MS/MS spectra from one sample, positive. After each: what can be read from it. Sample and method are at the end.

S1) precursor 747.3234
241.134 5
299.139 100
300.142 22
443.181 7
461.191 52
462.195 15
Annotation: [M+H]+ of C39H46N4O11; a weak lead is C=CC1=C(C)C(=Cc2[nH]c(Cc3[nH]c(C=C4NC(=O)C(C)=C4C=C)c(C)c3CCC(=O)OCC3OC(O)C(O)C(O)C3O)c(CCC(=O)O)c2C)NC1=O or something close to it. Confidence 0.52. RT = 5.8 min.
Possible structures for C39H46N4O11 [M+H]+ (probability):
  C=CC1=C(C)C(=Cc2[nH]c(Cc3[nH]c(C=C4NC(=O)C(C)=C4C=C)c(C)c3CCC(=O)OCC3OC(O)C(O)C(O)C3O)c(CCC(=O)O)c2C)NC1=O (0.08)
  C=CC1=C(C)C(=Cc2[nH]c(Cc3[nH]c(C=C4NC(=O)C(C)=C4C=C)c(C)c3CCC(=O)O)c(CCC(=O)OC3OC(CO)C(O)C(O)C3O)c2C)NC1=O (0.08)
  C=CC1=C(C)C(=Cc2[nH]c(Cc3[nH]c(C=C4NC(=O)C(C)=C4C=C)c(C)c3CCC(=O)O)c(CCC(=O)OC3C(O)OC(CO)C(O)C3O)c2C)NC1=O (in silico) (0.03)
  other (0.81)
Annotated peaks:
  461.191 = C23H29N2O8+
  443.181 = C23H27N2O7+
  299.139 = C17H19N2O3+
  241.134 = C15H17N2O+

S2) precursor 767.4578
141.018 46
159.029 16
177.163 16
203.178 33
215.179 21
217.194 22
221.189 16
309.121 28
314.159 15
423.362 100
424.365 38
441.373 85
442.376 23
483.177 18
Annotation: Likely Soyasaponin IV, CC1(C)CC(O)C2(C)CCC3(C)C(=CCC4C5(C)CCC(OC6OC(C(=O)O)C(O)C(O)C6OC6OCC(O)C(O)C6O)C(C)(CO)C5CCC43C)C2C1 or a close isomer (C41H66O13, [M+H]+). Confidence 0.82. RT = 5.8 min.
Possible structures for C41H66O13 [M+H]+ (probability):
  Soyasaponin IV, CC1(C)CC(O)C2(C)CCC3(C)C(=CCC4C5(C)CCC(OC6OC(C(=O)O)C(O)C(O)C6OC6OCC(O)C(O)C6O)C(C)(CO)C5CCC43C)C2C1 (0.30)
  CC1(C)CC(O)C2(C)CCC3(C)C(=CCC4C5(C)CCC(OC6OC(C(=O)O)C(O)C(O)C6OC6OC(CO)C(O)C6O)C(C)(CO)C5CCC43C)C2C1 (0.05)
  other (0.65)
Annotated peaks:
  441.373 = C30H49O2+
  423.362 = C30H47O+
  221.189 = C15H25O+
  215.179 = C16H23+
  177.163 = C13H21+
  159.029 = C6H7O5+
  141.018 = C6H5O4+

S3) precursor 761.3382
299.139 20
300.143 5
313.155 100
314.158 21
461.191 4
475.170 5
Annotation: C40H49N4O11+; most likely C40H48N4O11 as [M+H]+. No structure assigned. Class: Tetrapyrroles and derivatives. Confidence 0.77. RT = 5.8 min.
Annotated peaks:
  475.170 = C23H27N2O9+
  461.191 = C23H29N2O8+
  313.155 = C18H21N2O3+
  299.139 = C17H19N2O3+

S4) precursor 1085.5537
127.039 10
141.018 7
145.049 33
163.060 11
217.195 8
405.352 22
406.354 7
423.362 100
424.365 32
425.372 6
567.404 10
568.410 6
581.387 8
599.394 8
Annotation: Likely CC1=C(O)C(=O)CC(OC2CC(C)(C)CC3C4=CCC5C6(C)CCC(OC7OC(C(=O)O)C(O)C(O)C7OC7OC(CO)C(O)C(O)C7OC7OC(CO)C(O)C(O)C7O)C(C)(CO)C6CCC5(C)C4(C)CCC23C)O1 or a close isomer (C54H84O22, [M+H]+). Class: Prenol lipids. Confidence 0.70. RT = 5.8 min.
Possible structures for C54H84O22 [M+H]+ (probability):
  CC1=C(O)C(=O)CC(OC2CC(C)(C)CC3C4=CCC5C6(C)CCC(OC7OC(C(=O)O)C(O)C(O)C7OC7OC(CO)C(O)C(O)C7OC7OC(CO)C(O)C(O)C7O)C(C)(CO)C6CCC5(C)C4(C)CCC23C)O1 (0.70)
  CC1=C(O)C(=O)CC(OC23CCC(C)(C)CC2C2=CCC4C5(C)CCC(OC6OC(C(=O)O)C(O)C(O)C6OC6OC(CO)C(O)C(O)C6OC6OC(CO)C(O)C(O)C6O)C(C)(CO)C5CCC4(C)C2(C)CC3C)O1 (0.07)
  other (0.23)
Annotated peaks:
  599.394 = C36H55O7+
  423.362 = C30H47O+
  405.352 = C30H45+
  217.195 = C16H25+
  163.060 = C6H11O5+
  145.049 = C6H9O4+
  141.018 = C6H5O4+
  127.039 = C6H7O3+

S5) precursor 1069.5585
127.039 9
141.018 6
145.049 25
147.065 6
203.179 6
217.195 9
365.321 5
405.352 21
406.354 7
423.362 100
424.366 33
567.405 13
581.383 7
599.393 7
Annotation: Likely Soyasaponin bg, CC1=C(O)C(=O)CC(OC2CC(C)(C)CC3C4=CCC5C6(C)CCC(OC7OC(C(=O)O)C(O)C(O)C7OC7OC(CO)C(O)C(O)C7OC7OC(C)C(O)C(O)C7O)C(C)(CO)C6CCC5(C)C4(C)CCC23C)O1 or a close isomer (C54H84O21, [M+H]+). Confidence 0.72. RT = 5.9 min.
Possible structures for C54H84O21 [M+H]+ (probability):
  Soyasaponin bg, CC1=C(O)C(=O)CC(OC2CC(C)(C)CC3C4=CCC5C6(C)CCC(OC7OC(C(=O)O)C(O)C(O)C7OC7OC(CO)C(O)C(O)C7OC7OC(C)C(O)C(O)C7O)C(C)(CO)C6CCC5(C)C4(C)CCC23C)O1 (0.72)
  other (0.28)
Annotated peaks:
  599.393 = C36H55O7+
  423.362 = C30H47O+
  405.352 = C30H45+
  365.321 = C27H41+
  217.195 = C16H25+
  203.179 = C15H23+
  147.065 = C6H11O4+
  145.049 = C6H9O4+
  141.018 = C6H5O4+
  127.039 = C6H7O3+

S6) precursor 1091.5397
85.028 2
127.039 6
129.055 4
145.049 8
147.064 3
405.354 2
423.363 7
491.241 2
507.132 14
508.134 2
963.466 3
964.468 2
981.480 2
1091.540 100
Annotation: Likely Soyasaponin bg, CC1=C(O)C(=O)CC(OC2CC(C)(C)CC3C4=CCC5C6(C)CCC(OC7OC(C(=O)O)C(O)C(O)C7OC7OC(CO)C(O)C(O)C7OC7OC(C)C(O)C(O)C7O)C(C)(CO)C6CCC5(C)C4(C)CCC23C)O1 or a close isomer (C54H84O21, [M+Na]+). Class: Prenol lipids. Confidence 0.79. RT = 5.9 min.
Possible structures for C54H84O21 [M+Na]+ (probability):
  Soyasaponin bg, CC1=C(O)C(=O)CC(OC2CC(C)(C)CC3C4=CCC5C6(C)CCC(OC7OC(C(=O)O)C(O)C(O)C7OC7OC(CO)C(O)C(O)C7OC7OC(C)C(O)C(O)C7O)C(C)(CO)C6CCC5(C)C4(C)CCC23C)O1 (0.79)
  other (0.21)
Annotated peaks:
  1091.540 = precursor
  964.468 = C49H72O19+•
  507.132 = C18H28NaO15+
  491.241 = C28H36NaO6+
  423.363 = C30H47O+
  147.064 = C6H11O4+
  145.049 = C6H9O4+
  129.055 = C6H9O3+
  127.039 = C6H7O3+
  85.028 = C4H5O2+

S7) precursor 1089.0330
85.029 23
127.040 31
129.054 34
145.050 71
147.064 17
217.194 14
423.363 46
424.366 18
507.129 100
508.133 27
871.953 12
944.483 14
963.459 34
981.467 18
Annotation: Small ions: 145.050 C6H9O4+, 129.054 C6H9O3+, 85.029 C4H5O2+. No formula scored well. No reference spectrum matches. RT = 5.9 min

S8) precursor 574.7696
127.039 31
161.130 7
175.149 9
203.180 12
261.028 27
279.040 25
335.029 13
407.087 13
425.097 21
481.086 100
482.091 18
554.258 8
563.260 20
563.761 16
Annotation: Small ions: 127.039 C6H7O3+. No formula scored well. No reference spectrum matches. RT = 5.9 min

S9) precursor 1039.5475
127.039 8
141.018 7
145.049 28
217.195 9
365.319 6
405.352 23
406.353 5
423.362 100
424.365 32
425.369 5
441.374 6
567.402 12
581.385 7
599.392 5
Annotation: Likely 3-Rha(1-2)Ara(1-2)GluA-22-DDMP Soyasaponenol B (NMR), CC1=C(O)C(=O)CC(OC2CC(C)(C)CC3C4=CCC5C6(C)CCC(OC7OC(C(=O)O)C(O)C(O)C7OC7OCC(O)C(O)C7OC7OC(C)C(O)C(O)C7O)C(C)(CO)C6CCC5(C)C4(C)CCC23C)O1 or a close isomer (C53H82O20, [M+H]+). Class: Organooxygen compounds. Confidence 0.80. RT = 6.0 min.
Possible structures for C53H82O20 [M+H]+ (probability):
  3-Rha(1-2)Ara(1-2)GluA-22-DDMP Soyasaponenol B (NMR), CC1=C(O)C(=O)CC(OC2CC(C)(C)CC3C4=CCC5C6(C)CCC(OC7OC(C(=O)O)C(O)C(O)C7OC7OCC(O)C(O)C7OC7OC(C)C(O)C(O)C7O)C(C)(CO)C6CCC5(C)C4(C)CCC23C)O1 (0.80)
  other (0.20)
Annotated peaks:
  581.385 = C36H53O6+
  441.374 = C30H49O2+
  423.362 = C30H47O+
  405.352 = C30H45+
  217.195 = C16H25+
  145.049 = C6H9O4+
  141.018 = C6H5O4+
  127.039 = C6H7O3+

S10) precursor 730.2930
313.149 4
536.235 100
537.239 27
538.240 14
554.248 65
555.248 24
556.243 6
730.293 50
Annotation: Ranked ion formulas (unconfirmed): C37H45N3NaO11+ (score 0.25, explains 96%). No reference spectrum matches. RT = 6.1 min

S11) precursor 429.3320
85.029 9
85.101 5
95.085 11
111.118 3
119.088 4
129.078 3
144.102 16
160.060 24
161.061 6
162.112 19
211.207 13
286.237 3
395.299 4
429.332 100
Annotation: C23H45N2O5+; most likely C23H44N2O5 as [M+H]+. No structure assigned. A better scan would help confirm this. Confidence 0.86. RT = 6.1 min.
Possible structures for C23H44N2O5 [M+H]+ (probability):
  CCCCCCCCCCCCCC(=O)NCC(=O)OC(CC(=O)[O-])C[N+](C)(C)C (in silico) (0.18)
  other (0.82)
Annotated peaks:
  429.332 = precursor
  286.237 = C16H32NO3+
  162.112 = C7H16NO3+
  160.060 = C6H10NO4+
  144.102 = C7H14NO2+
  95.085 = C7H11+
  85.101 = C6H13+

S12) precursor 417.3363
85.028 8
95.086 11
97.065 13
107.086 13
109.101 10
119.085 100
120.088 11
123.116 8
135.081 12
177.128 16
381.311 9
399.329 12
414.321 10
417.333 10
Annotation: Composition C27H45O3+; not identified further. Class: Steroids and steroid derivatives. A better scan would help confirm this. Confidence 0.98. RT = 6.2 min.
Possible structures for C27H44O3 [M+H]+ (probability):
  CC(C(O)CCC(C)(C)O)C1CCC2C3CC=C4CC(=O)CCC4(C)C3CCC12C (0.04)
  7alpha,25-dihydroxy-4-cholesten-3-one, CC(CCCC(C)(C)O)C1CCC2C3C(O)CC4=CC(=O)CCC4(C)C3CCC12C (0.04)
  7alpha,24-dihydroxycholest-4-en-3-one, CC(C)C(O)CCC(C)C1CCC2C3C(O)CC4=CC(=O)CCC4(C)C3CCC12C (0.04)
  CC(C)CCCC(C)(O)C1CCC2C3CC(O)C4=CC(=O)CCC4(C)C3CCC21C (0.03)
  other (0.85)
Annotated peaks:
  417.333 = precursor
  177.128 = C12H17O+
  123.116 = C9H15+
  119.085 = C9H11+
  109.101 = C8H13+
  107.086 = C8H11+
  97.065 = C6H9O+
  95.086 = C7H11+
  85.028 = C4H5O2+

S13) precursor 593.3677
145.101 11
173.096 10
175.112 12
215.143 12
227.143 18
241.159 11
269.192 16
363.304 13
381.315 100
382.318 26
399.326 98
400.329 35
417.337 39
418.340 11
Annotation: C33H53O9+; most likely C33H52O9 as [M+H]+. No structure assigned. Confidence 0.75. RT = 6.3 min.
Annotated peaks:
  417.337 = C27H45O3+
  399.326 = C27H43O2+
  381.315 = C27H41O+
  363.304 = C27H39+
  241.159 = C17H21O+
  227.143 = C16H19O+
  215.143 = C15H19O+
  175.112 = C12H15O+
  173.096 = C12H13O+
  145.101 = C11H13+

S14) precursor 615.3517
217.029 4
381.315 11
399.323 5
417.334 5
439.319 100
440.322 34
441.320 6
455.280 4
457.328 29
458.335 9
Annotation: C33H52NaO9+; most likely C33H52O9 as [M+Na]+. No structure assigned. Class: Steroids and steroid derivatives. Confidence 0.84. RT = 6.3 min.
Possible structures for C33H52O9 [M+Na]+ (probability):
  C=C1CCC(O)CC1=CC=C1CCCC2(C)C1CCC2C(C)CCC(OC1OC(C(=O)O)C(O)C(O)C1O)C(C)(C)O (0.18)
  other (0.82)
Annotated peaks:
  457.328 = C27H46NaO4+
  455.280 = C28H39O5+
  439.319 = C27H44NaO3+
  417.334 = C25H46NaO3+
  399.323 = C25H44NaO2+
  381.315 = C27H41O+

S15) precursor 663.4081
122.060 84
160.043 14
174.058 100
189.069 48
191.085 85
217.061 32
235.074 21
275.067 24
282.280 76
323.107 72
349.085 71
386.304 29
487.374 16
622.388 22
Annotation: Best ion formula, uncertain: C35H60NaO10+. A better scan would help confirm this. RT = 6.4 min

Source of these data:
Organism or sample type: Acinonyx jubatus
Instrument: maXis
Run details: material: feces; health: healthy; method: C18 positive ESI maXis; treatment: original diet (Special Beef)
Title: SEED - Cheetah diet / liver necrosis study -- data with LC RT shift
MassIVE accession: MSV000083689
